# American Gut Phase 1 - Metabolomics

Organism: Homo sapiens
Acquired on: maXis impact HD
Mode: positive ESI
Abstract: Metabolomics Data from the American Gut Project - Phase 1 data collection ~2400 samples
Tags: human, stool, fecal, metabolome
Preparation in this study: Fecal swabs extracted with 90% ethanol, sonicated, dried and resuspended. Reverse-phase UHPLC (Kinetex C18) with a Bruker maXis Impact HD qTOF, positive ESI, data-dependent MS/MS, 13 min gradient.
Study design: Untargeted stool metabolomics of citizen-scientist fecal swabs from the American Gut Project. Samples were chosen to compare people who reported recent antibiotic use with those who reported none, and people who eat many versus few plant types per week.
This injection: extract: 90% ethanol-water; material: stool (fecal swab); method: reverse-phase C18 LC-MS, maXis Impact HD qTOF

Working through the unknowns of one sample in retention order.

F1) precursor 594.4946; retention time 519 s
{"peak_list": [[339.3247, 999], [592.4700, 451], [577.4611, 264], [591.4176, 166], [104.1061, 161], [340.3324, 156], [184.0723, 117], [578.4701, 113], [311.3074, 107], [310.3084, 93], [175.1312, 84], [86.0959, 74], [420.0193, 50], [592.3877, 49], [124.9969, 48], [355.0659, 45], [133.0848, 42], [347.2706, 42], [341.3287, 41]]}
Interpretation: Best ion formula, uncertain: C32H68NO8+. Some main peaks are unassigned, so the spectrum may be mixed.

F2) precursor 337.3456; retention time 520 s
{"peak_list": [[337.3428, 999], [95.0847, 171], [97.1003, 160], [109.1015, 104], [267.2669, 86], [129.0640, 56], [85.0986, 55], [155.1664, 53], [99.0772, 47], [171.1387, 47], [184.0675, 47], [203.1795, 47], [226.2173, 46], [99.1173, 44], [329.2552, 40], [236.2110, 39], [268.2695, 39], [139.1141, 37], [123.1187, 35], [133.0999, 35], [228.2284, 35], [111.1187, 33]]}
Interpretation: Best ion formula, uncertain: C23H45O+. This scan alone may not settle the call.

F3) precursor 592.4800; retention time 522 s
{"peak_list": [[199.1677, 999, "C12H23O2+"], [227.1990, 969, "C14H27O2+"], [592.4756, 545, "C32H66NO8+ precursor"], [117.0897, 169, "C6H13O2+"], [228.2021, 167], [115.1107, 149, "C7H15O+"], [339.3262, 134], [200.1711, 98], [173.1518, 65, "C10H21O2+"], [104.1043, 64], [184.0727, 60, "C12H10NO+"], [101.0943, 58, "C6H13O+"], [175.1295, 58], [577.4726, 47], [340.3277, 46], [310.3098, 42, "C20H40NO+"]]}
Interpretation: Best ion formula, uncertain: C32H66NO8+. This ion alone may not settle the call. Estimated probability 0.60.
